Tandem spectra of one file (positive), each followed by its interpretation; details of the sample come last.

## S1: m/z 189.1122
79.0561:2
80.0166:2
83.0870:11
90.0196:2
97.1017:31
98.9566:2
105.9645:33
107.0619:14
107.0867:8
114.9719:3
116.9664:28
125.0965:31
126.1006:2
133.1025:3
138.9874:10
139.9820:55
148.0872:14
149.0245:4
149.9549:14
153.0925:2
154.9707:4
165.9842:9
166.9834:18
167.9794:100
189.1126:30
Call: Ion formula probably C9H17O4+. Some main peaks are unassigned, so the spectrum may be mixed. It comes off at 172 s.

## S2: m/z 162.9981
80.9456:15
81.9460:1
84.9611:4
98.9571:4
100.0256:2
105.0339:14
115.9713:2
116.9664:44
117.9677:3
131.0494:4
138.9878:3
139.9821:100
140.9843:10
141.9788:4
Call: Likely inorganic or metal-containing ion. It comes off at 172 s.

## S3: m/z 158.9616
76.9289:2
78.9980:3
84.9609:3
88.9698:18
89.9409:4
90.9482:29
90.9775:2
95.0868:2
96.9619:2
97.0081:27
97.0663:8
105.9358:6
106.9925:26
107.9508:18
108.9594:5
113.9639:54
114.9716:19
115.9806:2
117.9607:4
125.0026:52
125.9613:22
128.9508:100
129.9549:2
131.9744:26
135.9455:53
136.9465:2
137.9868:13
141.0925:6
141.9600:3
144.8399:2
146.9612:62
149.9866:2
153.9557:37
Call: Likely inorganic or metal-containing ion. It comes off at 174 s.

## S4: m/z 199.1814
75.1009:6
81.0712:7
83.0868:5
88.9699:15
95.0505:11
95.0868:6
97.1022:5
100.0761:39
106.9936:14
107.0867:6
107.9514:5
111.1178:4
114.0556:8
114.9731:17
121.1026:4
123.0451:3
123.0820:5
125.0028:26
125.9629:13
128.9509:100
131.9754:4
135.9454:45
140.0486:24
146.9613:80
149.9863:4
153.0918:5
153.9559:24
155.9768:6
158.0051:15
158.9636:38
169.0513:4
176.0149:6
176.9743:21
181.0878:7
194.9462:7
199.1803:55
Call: Small ions: 100.0761 C5H10NO+. No formula scored well. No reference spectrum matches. It comes off at 175 s.

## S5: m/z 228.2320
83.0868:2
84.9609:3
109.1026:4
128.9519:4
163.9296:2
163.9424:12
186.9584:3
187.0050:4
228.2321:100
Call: The ion is C14H30NO+. This scan alone may not settle the call. It comes off at 175 s.

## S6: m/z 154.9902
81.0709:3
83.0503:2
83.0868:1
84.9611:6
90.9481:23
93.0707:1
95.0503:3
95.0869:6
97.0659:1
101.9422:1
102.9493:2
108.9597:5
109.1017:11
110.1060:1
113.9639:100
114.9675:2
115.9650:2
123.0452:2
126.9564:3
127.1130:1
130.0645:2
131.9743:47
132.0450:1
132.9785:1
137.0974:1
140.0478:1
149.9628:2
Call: Probably not a sample metabolite as such: iron adduct ion, FeC4H7N2O+. It comes off at 175 s.

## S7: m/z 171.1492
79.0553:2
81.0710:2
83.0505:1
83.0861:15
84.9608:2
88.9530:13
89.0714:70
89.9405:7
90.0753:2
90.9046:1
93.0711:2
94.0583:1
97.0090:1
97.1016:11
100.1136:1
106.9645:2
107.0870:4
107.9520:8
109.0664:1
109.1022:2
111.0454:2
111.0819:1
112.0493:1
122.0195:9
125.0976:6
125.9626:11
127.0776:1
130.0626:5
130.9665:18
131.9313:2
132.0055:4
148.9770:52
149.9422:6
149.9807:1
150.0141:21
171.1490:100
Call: The ion is C9H19N2O+. This scan alone may not settle the call. It comes off at 176 s.

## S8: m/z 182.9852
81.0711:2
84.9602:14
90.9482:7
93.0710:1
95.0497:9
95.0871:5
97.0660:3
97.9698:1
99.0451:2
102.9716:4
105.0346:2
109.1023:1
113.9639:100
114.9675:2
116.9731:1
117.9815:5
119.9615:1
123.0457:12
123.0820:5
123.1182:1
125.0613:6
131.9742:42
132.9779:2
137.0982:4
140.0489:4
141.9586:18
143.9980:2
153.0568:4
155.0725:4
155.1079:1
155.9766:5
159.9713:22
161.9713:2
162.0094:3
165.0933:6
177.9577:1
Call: Likely inorganic or metal-containing ion. It comes off at 176 s.

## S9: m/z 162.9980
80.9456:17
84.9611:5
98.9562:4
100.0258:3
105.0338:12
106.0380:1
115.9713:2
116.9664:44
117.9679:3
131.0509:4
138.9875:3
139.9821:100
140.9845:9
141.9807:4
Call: Likely inorganic or metal-containing ion. It comes off at 177 s.

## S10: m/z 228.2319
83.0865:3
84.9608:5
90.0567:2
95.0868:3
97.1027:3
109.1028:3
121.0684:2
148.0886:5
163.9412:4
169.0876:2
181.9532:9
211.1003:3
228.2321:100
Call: The ion is C14H30NO+. This scan alone may not settle the call. It comes off at 180 s.

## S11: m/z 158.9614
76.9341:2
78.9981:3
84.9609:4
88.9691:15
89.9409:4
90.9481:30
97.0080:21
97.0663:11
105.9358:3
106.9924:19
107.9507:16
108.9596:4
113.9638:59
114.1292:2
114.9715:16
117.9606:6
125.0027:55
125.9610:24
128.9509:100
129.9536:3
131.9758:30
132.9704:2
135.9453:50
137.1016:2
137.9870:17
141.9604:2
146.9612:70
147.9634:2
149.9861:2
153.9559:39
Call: Likely inorganic or metal-containing ion. It comes off at 180 s.

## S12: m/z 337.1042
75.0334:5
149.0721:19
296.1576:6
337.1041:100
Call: The ion is C18H18NaO5+. Another ion of the same compound would help confirm this. It comes off at 181 s.

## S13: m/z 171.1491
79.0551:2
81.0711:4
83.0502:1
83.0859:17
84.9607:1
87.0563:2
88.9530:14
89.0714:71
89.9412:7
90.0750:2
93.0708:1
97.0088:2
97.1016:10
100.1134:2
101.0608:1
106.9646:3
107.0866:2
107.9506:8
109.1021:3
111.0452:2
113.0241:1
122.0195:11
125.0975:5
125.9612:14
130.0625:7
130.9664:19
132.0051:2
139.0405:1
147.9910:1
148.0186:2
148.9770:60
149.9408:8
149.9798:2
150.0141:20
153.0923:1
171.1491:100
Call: Ion formula probably C9H19N2O+. It comes off at 181 s.

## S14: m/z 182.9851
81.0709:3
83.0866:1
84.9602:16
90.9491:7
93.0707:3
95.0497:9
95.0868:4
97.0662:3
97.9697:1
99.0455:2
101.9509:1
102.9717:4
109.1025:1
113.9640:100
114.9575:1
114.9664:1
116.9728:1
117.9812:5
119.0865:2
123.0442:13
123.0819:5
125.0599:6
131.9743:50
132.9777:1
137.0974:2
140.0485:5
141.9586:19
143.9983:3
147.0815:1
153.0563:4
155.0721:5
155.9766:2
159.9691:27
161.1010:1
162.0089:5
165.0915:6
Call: Probably not a sample metabolite as such: iron adduct ion, FeC5H7N2O2+. It comes off at 182 s.

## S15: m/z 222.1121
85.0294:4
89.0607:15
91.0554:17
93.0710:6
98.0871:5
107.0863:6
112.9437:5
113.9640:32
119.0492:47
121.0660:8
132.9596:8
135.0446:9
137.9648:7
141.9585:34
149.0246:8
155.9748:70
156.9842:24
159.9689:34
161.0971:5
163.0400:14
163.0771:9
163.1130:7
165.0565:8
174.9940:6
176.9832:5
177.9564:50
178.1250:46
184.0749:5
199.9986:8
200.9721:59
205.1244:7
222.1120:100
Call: Ion formula probably C12H16NO3+. This scan alone may not settle the call. Some main peaks are unassigned, so the spectrum may be mixed. It comes off at 182 s.

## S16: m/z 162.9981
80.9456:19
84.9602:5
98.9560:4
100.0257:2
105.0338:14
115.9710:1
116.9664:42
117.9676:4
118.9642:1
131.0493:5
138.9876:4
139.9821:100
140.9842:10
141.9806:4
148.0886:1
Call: Likely inorganic or metal-containing ion. It comes off at 182 s.

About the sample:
Listed for the study as a whole: Homo sapiens, environmental samples
MS platform: Orbitrap (Q-Exactive)
Study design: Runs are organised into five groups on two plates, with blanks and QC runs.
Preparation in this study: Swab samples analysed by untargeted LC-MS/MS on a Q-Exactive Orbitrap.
Sample metadata: material: swab
Repository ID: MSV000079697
